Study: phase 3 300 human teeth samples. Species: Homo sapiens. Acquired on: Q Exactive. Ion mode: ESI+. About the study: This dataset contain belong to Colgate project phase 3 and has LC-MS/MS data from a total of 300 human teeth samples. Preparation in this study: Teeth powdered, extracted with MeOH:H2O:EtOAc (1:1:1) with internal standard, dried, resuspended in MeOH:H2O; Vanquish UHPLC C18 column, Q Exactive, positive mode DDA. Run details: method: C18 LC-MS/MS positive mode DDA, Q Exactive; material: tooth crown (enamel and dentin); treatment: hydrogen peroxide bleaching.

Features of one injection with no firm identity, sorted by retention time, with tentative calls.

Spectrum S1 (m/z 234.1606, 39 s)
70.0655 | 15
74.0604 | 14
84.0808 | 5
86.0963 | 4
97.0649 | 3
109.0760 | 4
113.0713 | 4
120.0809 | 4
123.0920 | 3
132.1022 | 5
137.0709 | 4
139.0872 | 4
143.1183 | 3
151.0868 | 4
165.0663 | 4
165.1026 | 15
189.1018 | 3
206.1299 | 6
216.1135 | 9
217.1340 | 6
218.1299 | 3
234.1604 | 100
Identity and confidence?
Likely formula C13H19N3O ([M+H]+, ion C13H20N3O+). A better scan would help confirm this.
Peaks:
234.1604 C13H20N3O+ precursor
218.1299 C12H16N3O+ (loss of CH4)
217.1340 C13H17N2O+ (loss of NH3)
206.1299 C11H16N3O+ (loss of C2H4)
189.1018 C11H13N2O+ (loss of C2H7N)
165.1026 C9H13N2O+ (loss of C4H7N)
151.0868 C8H11N2O+ (loss of C5H9N)
143.1183 C7H15N2O+ (loss of C6H5N)
139.0872 C7H11N2O+ (loss of C6H9N)
137.0709 C7H9N2O+ (loss of C6H11N)
123.0920 C7H11N2+
120.0809 C8H10N+
113.0713 C5H9N2O+
109.0760 C6H9N2+
97.0649 C6H9O+
86.0963 C5H12N+
84.0808 C5H10N+
74.0604 C3H8NO+
70.0655 C4H8N+

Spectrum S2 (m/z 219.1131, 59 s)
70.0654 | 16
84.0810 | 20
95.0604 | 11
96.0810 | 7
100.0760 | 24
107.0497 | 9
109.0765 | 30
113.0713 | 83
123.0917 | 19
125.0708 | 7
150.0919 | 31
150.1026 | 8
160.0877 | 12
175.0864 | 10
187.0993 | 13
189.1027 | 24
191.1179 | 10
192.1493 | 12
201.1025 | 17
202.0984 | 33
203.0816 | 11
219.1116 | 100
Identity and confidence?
Losses from the precursor: H2O to 201.1025, CO to 191.1179, CH2O to 189.1027. Fragments with one fitting formula: 160.0877 C9H10N3+, 150.1026 C8H12N3+, 150.0919 C9H12NO+, 125.0708 C6H9N2O+, 123.0917 C7H11N2+, 113.0713 C5H9N2O+, 109.0765 C6H9N2+, 107.0497 C7H7O+, 100.0760 C5H10NO+, 96.0810 C6H10N+, 95.0604 C5H7N2+, 84.0810 C5H10N+, 70.0654 C4H8N+. Formula: undetermined. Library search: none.

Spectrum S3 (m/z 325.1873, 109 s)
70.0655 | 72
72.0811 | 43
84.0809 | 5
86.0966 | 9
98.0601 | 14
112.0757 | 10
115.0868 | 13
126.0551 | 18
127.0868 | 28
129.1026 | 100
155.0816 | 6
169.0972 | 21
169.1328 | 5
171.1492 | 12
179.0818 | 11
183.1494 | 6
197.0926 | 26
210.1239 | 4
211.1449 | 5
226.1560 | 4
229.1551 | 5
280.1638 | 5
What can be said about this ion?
Likely formula C15H24N4O4 ([M+H]+, ion C15H25N4O4+).
Peaks:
229.1551 C11H21N2O3+ (loss of C4H4N2O)
211.1449 C11H19N2O2+
210.1239 C10H16N3O2+
197.0926 C9H13N2O3+
183.1494 C10H19N2O+
179.0818 C9H11N2O2+
171.1492 C9H19N2O+
169.0972 C8H13N2O2+
155.0816 C7H11N2O2+
129.1026 C6H13N2O+
127.0868 C6H11N2O+
126.0551 C6H8NO2+
115.0868 C5H11N2O+
112.0757 C6H10NO+
98.0601 C5H8NO+
86.0966 C5H12N+
84.0809 C5H10N+
72.0811 C4H10N+
70.0655 C4H8N+
Possible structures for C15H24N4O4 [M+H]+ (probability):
CC(NC(=O)C1CCCN1C=O)C(=O)NCC(=O)N1CCCC1 (in silico) 16%
none of these 84%

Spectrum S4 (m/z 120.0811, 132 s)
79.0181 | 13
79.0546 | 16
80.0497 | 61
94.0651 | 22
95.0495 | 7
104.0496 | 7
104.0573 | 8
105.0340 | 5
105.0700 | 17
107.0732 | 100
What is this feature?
Ion formula probably C8H10N+. A better scan would help confirm this.
Peaks:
107.0732 C7H9N+•
104.0496 C7H6N+ (loss of CH4)
94.0651 C6H8N+ (loss of C2H2)
80.0497 C5H6N+ (loss of C3H4)
79.0546 C6H7+ (loss of C2H3N)

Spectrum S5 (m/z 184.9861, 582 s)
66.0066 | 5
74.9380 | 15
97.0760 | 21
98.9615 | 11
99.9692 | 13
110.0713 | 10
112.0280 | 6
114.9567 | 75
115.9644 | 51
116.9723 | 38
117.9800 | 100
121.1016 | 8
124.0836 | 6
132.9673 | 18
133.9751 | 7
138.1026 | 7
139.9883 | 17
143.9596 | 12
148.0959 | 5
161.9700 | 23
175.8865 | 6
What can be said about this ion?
Reads as inorganic or metal-containing ion.
